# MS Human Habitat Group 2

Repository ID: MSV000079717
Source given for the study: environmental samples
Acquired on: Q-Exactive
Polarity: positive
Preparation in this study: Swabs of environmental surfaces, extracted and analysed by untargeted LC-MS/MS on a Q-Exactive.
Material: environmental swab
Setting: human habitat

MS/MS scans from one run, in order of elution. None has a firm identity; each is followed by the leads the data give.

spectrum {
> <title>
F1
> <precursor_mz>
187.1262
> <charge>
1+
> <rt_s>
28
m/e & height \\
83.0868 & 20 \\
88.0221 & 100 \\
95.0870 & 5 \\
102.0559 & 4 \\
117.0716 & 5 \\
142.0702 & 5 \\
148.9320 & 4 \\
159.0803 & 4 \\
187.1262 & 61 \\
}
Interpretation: Likely 3-cyclohexyl-1,1-dimethylthiourea, CN(C)C(=S)NC1CCCCC1 (C9H18N2S, [M+H]+). This scan alone may not settle the call.
Annotated peaks: 88.0221 C3H6NS+ (C6H13N lost); 187.1262 C9H19N2S+ (precursor)
Ranked candidates for C9H18N2S [M+H]+: 3-cyclohexyl-1,1-dimethylthiourea, CN(C)C(=S)NC1CCCCC1 (0.71); something else (0.29)

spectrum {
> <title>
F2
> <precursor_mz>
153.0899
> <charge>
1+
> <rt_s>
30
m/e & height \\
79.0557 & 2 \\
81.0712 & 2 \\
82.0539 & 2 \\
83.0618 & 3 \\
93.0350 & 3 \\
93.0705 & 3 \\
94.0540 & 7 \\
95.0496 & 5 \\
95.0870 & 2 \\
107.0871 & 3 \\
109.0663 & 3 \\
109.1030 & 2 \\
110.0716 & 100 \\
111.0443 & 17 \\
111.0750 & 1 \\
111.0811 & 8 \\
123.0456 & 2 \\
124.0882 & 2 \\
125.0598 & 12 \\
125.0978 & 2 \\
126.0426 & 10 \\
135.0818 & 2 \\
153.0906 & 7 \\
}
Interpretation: Likely formula C9H12O2 ([M+H]+, ion C9H13O2+).

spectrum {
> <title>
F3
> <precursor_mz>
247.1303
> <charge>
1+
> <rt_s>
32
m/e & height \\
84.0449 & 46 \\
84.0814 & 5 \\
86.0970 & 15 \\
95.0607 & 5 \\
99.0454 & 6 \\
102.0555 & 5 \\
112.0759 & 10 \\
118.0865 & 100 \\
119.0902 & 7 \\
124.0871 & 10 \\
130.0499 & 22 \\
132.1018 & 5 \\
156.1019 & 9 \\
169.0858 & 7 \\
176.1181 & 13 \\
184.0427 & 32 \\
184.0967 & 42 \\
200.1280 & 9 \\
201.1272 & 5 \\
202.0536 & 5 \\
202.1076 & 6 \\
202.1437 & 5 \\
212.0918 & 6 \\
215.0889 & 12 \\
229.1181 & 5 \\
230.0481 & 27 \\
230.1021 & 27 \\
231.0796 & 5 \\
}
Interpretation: Ion formula probably C10H19N2O5+. This scan alone may not settle the call.
Annotated peaks: 84.0449 C4H6NO+ (C6H13NO4 lost); 84.0814 C5H10N+ (C5H9NO5 lost); 86.0970 C5H12N+ (C5H7NO5 lost); 95.0607 C5H7N2+ (C5H12O5 lost); 102.0555 C4H8NO2+ (C6H11NO3 lost); 112.0759 C6H10NO+ (C4H9NO4 lost); 118.0865 C5H12NO2+ (C5H7NO3 lost); 130.0499 C5H8NO3+ (C5H11NO2 lost); 132.1018 C6H14NO2+ (C4H5NO3 lost); 156.1019 C8H14NO2+ (C2H5NO3 lost); 169.0858 C9H13O3+ (CH6N2O2 lost); 184.0967 C9H14NO3+ (CH5NO2 lost); 202.1076 C9H16NO4+ (CH3NO lost); 212.0918 C10H14NO4+ (H2O + NH3 lost); 229.1181 C10H17N2O4+ (H2O lost); 230.1021 C10H16NO5+ (NH3 lost)
Ranked candidates for C10H18N2O5 [M+H]+: gamma-glutamylvaline, CC(C)C(NC(=O)CCC(N)C(=O)O)C(=O)O (0.44); 2-amino-5-[[(1S)-1-carboxybutyl]amino]-5-oxopentanoic acid, CCCC(NC(=O)CCC(N)C(=O)O)C(=O)O (0.05); something else (0.51)

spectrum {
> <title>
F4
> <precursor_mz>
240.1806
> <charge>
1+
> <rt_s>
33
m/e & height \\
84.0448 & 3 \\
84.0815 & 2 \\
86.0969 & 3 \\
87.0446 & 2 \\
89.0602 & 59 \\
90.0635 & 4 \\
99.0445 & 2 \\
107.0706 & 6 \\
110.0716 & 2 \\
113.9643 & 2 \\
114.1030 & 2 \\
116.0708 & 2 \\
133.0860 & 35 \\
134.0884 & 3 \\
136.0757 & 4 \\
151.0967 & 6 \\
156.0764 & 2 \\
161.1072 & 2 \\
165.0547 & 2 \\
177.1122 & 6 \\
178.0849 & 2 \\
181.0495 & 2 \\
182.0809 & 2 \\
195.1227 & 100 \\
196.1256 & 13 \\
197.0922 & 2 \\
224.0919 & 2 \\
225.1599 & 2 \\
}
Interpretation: Likely 3,6,9,12-Tetraoxatetradecan-1-ol, CCOCCOCCOCCOCCO (C10H22O5, [M+NH4]+). Class: Organooxygen compounds.
Annotated peaks: 89.0602 C4H9O2+ (C6H17NO3 lost); 107.0706 C4H11O3+ (*OCCOCCO); 151.0967 C6H15O4+ (*OCCOCCOCCO); 177.1122 C8H17O4+ (C2H9NO lost); 195.1227 C8H19O5+ (C2H7N lost)
Ranked candidates for C10H22O5 [M+NH4]+: 3,6,9,12-Tetraoxatetradecan-1-ol, CCOCCOCCOCCOCCO (0.72); something else (0.28)

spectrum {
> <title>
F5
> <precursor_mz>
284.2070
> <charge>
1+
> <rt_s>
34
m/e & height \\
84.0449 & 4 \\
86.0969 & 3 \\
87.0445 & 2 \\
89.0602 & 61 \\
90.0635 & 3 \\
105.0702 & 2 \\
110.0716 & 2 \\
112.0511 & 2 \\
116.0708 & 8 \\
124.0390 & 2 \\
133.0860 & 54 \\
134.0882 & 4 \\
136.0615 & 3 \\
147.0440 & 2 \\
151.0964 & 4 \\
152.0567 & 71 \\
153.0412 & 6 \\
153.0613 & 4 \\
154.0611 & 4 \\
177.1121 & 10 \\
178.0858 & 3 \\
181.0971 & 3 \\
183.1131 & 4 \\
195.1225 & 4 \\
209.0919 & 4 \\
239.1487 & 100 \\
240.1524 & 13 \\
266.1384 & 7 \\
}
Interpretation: Ion formula probably C12H30NO6+.
Annotated peaks: 89.0602 C4H9O2+ (C8H21NO4 lost); 133.0860 C6H13O3+ (C6H17NO3 lost); 151.0964 C6H15O4+ (C6H15NO2 lost); 239.1487 C10H23O6+ (C2H7N lost)
Ranked candidates for C12H26O6 [M+NH4]+: 3,6,9,12,15-Pentaoxaheptadecan-1-ol, CCOCCOCCOCCOCCOCCO (0.26); something else (0.74)

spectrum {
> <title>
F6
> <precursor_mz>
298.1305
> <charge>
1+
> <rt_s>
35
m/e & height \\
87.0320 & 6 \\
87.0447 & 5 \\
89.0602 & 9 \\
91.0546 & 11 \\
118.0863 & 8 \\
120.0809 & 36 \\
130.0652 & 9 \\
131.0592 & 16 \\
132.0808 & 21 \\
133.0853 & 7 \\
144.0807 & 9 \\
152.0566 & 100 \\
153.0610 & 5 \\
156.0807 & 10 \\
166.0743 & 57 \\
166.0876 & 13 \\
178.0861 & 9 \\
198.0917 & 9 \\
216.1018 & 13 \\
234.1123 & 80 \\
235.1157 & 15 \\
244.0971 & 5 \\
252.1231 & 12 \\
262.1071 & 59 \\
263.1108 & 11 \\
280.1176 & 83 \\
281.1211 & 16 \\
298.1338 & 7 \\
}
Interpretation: Likely formula C14H19NO6 ([M+H]+, ion C14H20NO6+). Class: Carboxylic acids and derivatives.
Annotated peaks: 87.0447 C4H7O2+; 89.0602 C4H9O2+; 91.0546 C7H7+; 118.0863 C5H12NO2+ (C9H8O4 lost); 120.0809 C8H10N+ (C6H10O6 lost); 130.0652 C9H8N+ (C5H12O6 lost); 132.0808 C9H10N+ (C5H10O6 lost); 144.0807 C10H10N+ (C4H10O6 lost); 156.0807 C11H10N+ (C3H10O6 lost); 178.0861 C10H12NO2+ (C4H8O4 lost); 198.0917 C13H12NO+ (CH8O5 lost); 216.1018 C13H14NO2+ (CH6O4 lost); 234.1123 C13H16NO3+ (CH2O2 + H2O lost); 244.0971 C14H14NO3+ (3 H2O lost); 252.1231 C13H18NO4+ (CH2O2 lost); 262.1071 C14H16NO4+ (2 H2O lost); 280.1176 C14H18NO5+ (H2O lost)
Ranked candidates for C14H19NO6 [M+H]+: O=C(O)C(Cc1ccccc1)NCC1(O)OCC(O)C1O (0.24); O=C(O)C(Cc1ccccc1)NCC(=O)C(O)C(O)CO (0.19); something else (0.57)

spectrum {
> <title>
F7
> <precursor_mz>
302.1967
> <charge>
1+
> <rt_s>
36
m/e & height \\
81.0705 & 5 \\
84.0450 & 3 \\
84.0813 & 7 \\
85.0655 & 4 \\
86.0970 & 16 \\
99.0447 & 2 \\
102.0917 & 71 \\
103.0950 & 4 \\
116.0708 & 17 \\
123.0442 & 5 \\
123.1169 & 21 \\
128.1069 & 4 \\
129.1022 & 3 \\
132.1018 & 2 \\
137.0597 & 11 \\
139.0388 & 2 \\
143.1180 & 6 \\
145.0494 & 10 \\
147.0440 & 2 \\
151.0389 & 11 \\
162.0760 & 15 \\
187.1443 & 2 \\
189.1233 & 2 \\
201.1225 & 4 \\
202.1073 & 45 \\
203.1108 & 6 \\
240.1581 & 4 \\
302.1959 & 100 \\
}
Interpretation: Likely formula C15H27NO5 ([M+H]+, ion C15H28NO5+).
Annotated peaks: 81.0705 C6H9+; 84.0813 C5H10N+; 85.0655 C5H9O+; 86.0970 C5H12N+; 102.0917 C5H12NO+; 116.0708 C5H10NO2+ (C10H18O3 lost); 123.0442 C7H7O2+ (C8H21NO3 lost); 123.1169 C9H15+ (C6H13NO5 lost); 128.1069 C7H14NO+ (C8H14O4 lost); 137.0597 C8H9O2+ (C7H19NO3 lost); 145.0494 C6H9O4+ (C9H19NO lost); 151.0389 C8H7O3+ (C7H21NO2 lost); 162.0760 C6H12NO4+ (C9H16O lost); 202.1073 C9H16NO4+ (C6H12O lost); 302.1959 C15H28NO5+ (precursor)
Ranked candidates for C15H27NO5 [M+H]+: CC1(C)CC(O)CC(C)(C)N1CCOC(=O)CCC(=O)O (0.23); CC1(C)CC(OC(=O)CCC(=O)O)CC(C)(C)N1CCO (0.17); something else (0.60)

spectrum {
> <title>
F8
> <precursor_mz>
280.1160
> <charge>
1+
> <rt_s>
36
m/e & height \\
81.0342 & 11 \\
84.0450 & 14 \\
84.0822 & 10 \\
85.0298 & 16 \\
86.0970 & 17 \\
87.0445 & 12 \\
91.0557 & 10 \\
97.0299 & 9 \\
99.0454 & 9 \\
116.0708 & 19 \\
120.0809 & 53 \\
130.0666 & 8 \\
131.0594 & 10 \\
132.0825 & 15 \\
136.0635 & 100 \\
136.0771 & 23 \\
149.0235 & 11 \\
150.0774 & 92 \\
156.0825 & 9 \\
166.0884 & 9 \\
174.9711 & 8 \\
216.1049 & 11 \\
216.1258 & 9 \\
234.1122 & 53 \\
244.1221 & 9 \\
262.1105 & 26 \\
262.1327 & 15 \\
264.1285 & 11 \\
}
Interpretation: Ion formula probably C14H18NO5+.

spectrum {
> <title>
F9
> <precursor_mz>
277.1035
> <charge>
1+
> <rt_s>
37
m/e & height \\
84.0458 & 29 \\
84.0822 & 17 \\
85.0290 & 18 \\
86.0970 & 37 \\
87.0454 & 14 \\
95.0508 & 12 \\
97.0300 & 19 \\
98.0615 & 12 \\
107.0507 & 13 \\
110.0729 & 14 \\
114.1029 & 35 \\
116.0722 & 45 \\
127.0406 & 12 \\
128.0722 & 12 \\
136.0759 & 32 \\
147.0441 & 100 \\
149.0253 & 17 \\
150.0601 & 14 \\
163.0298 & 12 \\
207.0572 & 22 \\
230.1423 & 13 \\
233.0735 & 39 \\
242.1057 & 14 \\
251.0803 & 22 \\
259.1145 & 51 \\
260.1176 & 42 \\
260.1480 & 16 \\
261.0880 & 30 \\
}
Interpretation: Fragments with one fitting formula: 86.0970 C5H12N+, 85.0290 C4H5O2+.

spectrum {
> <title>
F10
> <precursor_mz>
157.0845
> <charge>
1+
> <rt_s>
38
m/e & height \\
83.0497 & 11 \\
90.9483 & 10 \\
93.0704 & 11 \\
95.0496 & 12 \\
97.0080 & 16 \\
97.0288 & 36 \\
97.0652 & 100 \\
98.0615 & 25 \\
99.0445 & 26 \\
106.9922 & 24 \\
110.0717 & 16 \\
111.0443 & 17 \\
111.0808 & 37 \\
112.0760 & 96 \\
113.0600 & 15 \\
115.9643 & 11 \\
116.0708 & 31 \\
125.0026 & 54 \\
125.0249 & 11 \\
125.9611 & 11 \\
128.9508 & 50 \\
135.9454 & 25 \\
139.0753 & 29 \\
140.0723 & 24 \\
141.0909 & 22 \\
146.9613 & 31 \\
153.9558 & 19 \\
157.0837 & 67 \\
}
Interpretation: Fragments with one fitting formula: 116.0708 C5H10NO2+, 113.0600 C6H9O2+, 112.0760 C6H10NO+, 111.0808 C7H11O+, 111.0443 C6H7O2+, 99.0445 C5H7O2+, 97.0652 C6H9O+, 97.0288 C5H5O2+, 95.0496 C6H7O+, 93.0704 C7H9+, 83.0497 C5H7O+.

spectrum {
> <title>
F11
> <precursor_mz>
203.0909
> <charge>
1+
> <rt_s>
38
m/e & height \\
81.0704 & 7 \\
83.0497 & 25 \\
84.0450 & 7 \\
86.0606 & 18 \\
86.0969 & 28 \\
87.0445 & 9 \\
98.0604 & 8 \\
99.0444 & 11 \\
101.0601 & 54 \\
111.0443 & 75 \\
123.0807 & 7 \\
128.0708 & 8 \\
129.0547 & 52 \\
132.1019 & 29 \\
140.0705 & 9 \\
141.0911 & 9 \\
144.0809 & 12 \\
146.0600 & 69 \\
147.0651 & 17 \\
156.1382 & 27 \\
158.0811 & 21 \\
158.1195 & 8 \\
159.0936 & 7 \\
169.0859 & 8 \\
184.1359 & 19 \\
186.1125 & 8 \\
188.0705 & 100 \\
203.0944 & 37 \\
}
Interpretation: Fragments with one fitting formula: 141.0911 C8H13O2+, 129.0547 C6H9O3+, 128.0708 C6H10NO2+, 111.0443 C6H7O2+, 101.0601 C5H9O2+, 99.0444 C5H7O2+, 98.0604 C5H8NO+, 87.0445 C4H7O2+, 86.0606 C4H8NO+, 84.0450 C4H6NO+, 83.0497 C5H7O+, 81.0704 C6H9+.

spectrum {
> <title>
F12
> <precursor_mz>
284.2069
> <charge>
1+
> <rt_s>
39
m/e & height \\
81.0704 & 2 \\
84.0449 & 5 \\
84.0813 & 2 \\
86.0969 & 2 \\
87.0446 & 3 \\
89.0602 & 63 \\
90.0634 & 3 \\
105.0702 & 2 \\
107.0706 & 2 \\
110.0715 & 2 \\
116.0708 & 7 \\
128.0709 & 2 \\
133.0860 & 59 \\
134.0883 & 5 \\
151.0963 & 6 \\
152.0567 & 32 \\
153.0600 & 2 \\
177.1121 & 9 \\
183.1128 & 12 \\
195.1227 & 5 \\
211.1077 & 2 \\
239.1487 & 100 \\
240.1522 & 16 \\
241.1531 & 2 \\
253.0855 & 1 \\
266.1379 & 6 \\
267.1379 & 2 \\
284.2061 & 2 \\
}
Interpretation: Ion formula probably C12H30NO6+.
Annotated peaks: 89.0602 C4H9O2+ (C8H21NO4 lost); 133.0860 C6H13O3+ (C6H17NO3 lost); 151.0963 C6H15O4+ (C6H15NO2 lost); 195.1227 C8H19O5+ (C4H11NO lost); 239.1487 C10H23O6+ (C2H7N lost); 284.2061 C12H30NO6+ (precursor)
Ranked candidates for C12H26O6 [M+NH4]+: 3,6,9,12,15-Pentaoxaheptadecan-1-ol, CCOCCOCCOCCOCCOCCO (0.26); something else (0.74)

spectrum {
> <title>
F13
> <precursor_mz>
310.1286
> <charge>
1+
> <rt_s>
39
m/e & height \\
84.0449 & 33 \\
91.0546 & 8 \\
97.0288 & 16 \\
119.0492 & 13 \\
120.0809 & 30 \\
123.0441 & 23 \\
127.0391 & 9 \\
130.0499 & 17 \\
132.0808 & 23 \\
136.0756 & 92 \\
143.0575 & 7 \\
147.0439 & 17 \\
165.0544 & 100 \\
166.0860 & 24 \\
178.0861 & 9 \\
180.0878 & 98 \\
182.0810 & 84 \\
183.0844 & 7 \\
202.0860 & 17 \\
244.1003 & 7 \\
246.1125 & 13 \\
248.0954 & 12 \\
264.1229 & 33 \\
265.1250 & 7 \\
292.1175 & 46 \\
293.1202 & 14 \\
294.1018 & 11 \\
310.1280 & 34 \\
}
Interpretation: Likely formula C15H19NO6 ([M+H]+, ion C15H20NO6+). Class: Carboxylic acids and derivatives.
Annotated peaks: 84.0449 C4H6NO+; 91.0546 C7H7+; 97.0288 C5H5O2+; 119.0492 C8H7O+ (C7H13NO5 lost); 120.0809 C8H10N+ (C7H10O6 lost); 123.0441 C7H7O2+ (C8H13NO4 lost); 127.0391 C6H7O3+ (C9H13NO3 lost); 130.0499 C5H8NO3+ (C10H12O3 lost); 132.0808 C9H10N+ (C6H10O6 lost); 136.0756 C8H10NO+ (C7H10O5 lost); 147.0439 C9H7O2+ (C6H13NO4 lost); 165.0544 C9H9O3+ (C6H11NO3 lost); 166.0860 C9H12NO2+ (C6H8O4 lost); 178.0861 C10H12NO2+ (C5H8O4 lost); 182.0810 C9H12NO3+ (C6H8O3 lost); 202.0860 C12H12NO2+ (C3H8O4 lost); 246.1125 C14H16NO3+ (CH2O2 + H2O lost); 264.1229 C14H18NO4+ (CH2O2 lost); 292.1175 C15H18NO5+ (H2O lost); 310.1280 C15H20NO6+ (precursor)
Ranked candidates for C15H19NO6 [M+H]+: O=C(O)CCCCC(=O)NC(Cc1ccc(O)cc1)C(=O)O (in silico) (0.06); CC(CC(=O)O)CC(=O)NC(Cc1ccc(O)cc1)C(=O)O (in silico) (0.04); something else (0.90)

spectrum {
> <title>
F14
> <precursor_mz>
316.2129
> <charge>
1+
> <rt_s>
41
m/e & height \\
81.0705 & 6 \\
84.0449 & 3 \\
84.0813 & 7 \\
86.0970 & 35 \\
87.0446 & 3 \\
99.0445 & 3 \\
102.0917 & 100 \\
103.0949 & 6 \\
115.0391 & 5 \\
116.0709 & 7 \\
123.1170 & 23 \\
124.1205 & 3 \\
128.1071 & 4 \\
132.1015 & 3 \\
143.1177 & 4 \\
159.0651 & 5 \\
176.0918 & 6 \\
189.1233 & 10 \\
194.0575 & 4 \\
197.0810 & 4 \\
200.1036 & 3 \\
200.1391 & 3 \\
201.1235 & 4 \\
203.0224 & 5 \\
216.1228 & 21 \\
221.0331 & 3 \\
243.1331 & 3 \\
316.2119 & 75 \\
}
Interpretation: Ion formula probably C16H30NO5+.
Annotated peaks: 81.0705 C6H9+; 84.0813 C5H10N+; 86.0970 C5H12N+; 102.0917 C5H12NO+; 115.0391 C5H7O3+; 116.0709 C5H10NO2+; 123.1170 C9H15+ (C7H15NO5 lost); 159.0651 C7H11O4+ (C9H19NO lost); 176.0918 C7H14NO4+ (C9H16O lost); 216.1228 C10H18NO4+ (C6H12O lost); 316.2119 C16H30NO5+ (precursor)

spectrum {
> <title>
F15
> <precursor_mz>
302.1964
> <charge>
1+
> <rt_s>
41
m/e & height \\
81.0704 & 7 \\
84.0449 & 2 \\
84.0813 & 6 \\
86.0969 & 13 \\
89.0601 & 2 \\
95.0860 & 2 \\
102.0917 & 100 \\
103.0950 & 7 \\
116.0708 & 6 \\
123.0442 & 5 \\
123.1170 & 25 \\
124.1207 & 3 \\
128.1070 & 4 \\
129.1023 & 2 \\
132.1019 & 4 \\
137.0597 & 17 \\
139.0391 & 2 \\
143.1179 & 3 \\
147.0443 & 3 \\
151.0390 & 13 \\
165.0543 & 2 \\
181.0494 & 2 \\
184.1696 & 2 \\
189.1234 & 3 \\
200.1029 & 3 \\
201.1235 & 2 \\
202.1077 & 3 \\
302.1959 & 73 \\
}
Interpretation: [M+H]+ of C15H27NO5; best candidate, uncertain: CC1(C)CC(OC(=O)CCC(=O)O)CC(C)(C)N1CCO.
Annotated peaks: 81.0704 C6H9+; 84.0813 C5H10N+; 86.0969 C5H12N+; 102.0917 C5H12NO+; 116.0708 C5H10NO2+ (C10H18O3 lost); 123.0442 C7H7O2+ (C8H21NO3 lost); 123.1170 C9H15+ (C6H13NO5 lost); 128.1070 C7H14NO+ (C8H14O4 lost); 137.0597 C8H9O2+ (C7H19NO3 lost); 151.0390 C8H7O3+ (C7H21NO2 lost); 302.1959 C15H28NO5+ (precursor)
Ranked candidates for C15H27NO5 [M+H]+: CC1(C)CC(OC(=O)CCC(=O)O)CC(C)(C)N1CCO (0.70); something else (0.30)

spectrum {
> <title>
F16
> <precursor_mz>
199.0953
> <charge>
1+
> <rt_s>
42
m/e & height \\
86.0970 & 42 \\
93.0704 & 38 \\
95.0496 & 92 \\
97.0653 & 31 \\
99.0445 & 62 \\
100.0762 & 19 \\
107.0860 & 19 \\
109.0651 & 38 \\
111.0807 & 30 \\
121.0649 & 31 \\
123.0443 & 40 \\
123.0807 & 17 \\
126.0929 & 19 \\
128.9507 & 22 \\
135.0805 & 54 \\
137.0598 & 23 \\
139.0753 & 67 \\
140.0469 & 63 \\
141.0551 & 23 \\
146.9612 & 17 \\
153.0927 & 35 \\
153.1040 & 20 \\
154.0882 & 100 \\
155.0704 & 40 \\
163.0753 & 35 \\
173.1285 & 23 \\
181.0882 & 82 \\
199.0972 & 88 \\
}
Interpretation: Mass differences fit 2 H2O to 163.0753, C2H4O2 to 139.0753, CH2O2 + H2O to 135.0805. Fragments with one fitting formula: 155.0704 C8H11O3+, 141.0551 C7H9O3+, 135.0805 C9H11O+, 123.0443 C7H7O2+, 121.0649 C8H9O+, 111.0807 C7H11O+, 109.0651 C7H9O+, 107.0860 C8H11+, 99.0445 C5H7O2+, 97.0653 C6H9O+, 95.0496 C6H7O+, 93.0704 C7H9+.

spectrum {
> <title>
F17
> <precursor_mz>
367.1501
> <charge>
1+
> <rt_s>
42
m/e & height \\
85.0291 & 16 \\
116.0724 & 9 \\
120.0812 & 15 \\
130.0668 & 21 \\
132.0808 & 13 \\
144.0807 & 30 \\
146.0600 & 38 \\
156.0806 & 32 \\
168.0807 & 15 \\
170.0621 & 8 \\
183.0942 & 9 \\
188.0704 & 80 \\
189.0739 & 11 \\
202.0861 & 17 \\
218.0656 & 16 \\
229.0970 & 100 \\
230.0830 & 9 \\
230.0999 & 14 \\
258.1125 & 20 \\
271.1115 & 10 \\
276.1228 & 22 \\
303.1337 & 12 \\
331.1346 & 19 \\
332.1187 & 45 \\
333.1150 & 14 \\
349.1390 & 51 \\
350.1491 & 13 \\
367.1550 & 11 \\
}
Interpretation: Likely 1-beta-D-Glucopyranosyl-L-tryptophan, NC(Cc1cn(C2OC(CO)C(O)C(O)C2O)c2ccccc12)C(=O)O or a close isomer (C17H22N2O7, [M+H]+).
Annotated peaks: 85.0291 C4H5O2+; 120.0812 C8H10N+; 132.0808 C9H10N+; 144.0807 C10H10N+; 146.0600 C9H8NO+; 156.0806 C11H10N+; 168.0807 C12H10N+ (C5H13NO7 lost); 188.0704 C11H10NO2+ (C6H13NO5 lost); 202.0861 C12H12NO2+ (C5H11NO5 lost); 218.0656 C8H12NO6+ (C9H11NO lost); 229.0970 C13H13N2O2+ (C4H10O5 lost); 258.1125 C15H16NO3+ (C2H7NO4 lost); 276.1228 C15H18NO4+ (C2H5NO3 lost); 303.1337 C16H19N2O4+ (CH2O2 + H2O lost); 349.1390 C17H21N2O6+ (H2O lost); 350.1491 C17H22N2O6+•
Ranked candidates for C17H22N2O7 [M+H]+: Tryptophan 2-C-mannoside, NC(Cc1c(C2OC(CO)C(O)C(O)C2O)[nH]c2ccccc12)C(=O)O (0.30); 1-beta-D-Glucopyranosyl-L-tryptophan, NC(Cc1cn(C2OC(CO)C(O)C(O)C2O)c2ccccc12)C(=O)O (0.22); O=C(O)C1Cc2c([nH]c3ccccc23)C(C(O)C(O)C(O)C(O)CO)N1 (0.03); something else (0.45)

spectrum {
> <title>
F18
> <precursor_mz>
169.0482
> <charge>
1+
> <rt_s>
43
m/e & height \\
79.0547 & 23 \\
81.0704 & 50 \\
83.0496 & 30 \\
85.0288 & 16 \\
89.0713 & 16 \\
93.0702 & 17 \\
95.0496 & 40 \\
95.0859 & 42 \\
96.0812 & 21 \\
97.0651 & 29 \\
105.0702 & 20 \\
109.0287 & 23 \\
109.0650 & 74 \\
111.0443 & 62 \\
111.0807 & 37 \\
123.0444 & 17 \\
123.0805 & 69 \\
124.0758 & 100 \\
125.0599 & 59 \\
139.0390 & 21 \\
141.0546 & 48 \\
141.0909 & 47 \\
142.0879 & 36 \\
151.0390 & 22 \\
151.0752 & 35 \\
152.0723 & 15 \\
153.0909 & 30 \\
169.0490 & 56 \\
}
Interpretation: Mass differences fit CO to 141.0546. Fragments with one fitting formula: 139.0390 C7H7O3+, 125.0599 C7H9O2+, 123.0444 C7H7O2+, 111.0443 C6H7O2+, 109.0650 C7H9O+, 109.0287 C6H5O2+, 97.0651 C6H9O+, 95.0496 C6H7O+, 93.0702 C7H9+, 89.0713 C3H9N2O+, 85.0288 C4H5O2+, 83.0496 C5H7O+, 81.0704 C6H9+, 79.0547 C6H7+.

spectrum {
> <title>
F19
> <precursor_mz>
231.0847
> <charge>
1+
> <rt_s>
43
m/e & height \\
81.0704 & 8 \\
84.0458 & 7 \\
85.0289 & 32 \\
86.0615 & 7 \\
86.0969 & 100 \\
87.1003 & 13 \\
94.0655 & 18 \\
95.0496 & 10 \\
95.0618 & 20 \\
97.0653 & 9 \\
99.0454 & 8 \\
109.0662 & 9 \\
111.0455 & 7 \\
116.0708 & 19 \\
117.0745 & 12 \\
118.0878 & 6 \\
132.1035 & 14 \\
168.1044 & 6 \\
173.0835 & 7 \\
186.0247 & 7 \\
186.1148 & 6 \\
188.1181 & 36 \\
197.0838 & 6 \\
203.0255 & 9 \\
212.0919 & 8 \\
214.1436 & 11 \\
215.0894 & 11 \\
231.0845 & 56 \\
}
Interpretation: Fragments with one fitting formula: 95.0496 C6H7O+, 94.0655 C6H8N+, 81.0704 C6H9+.
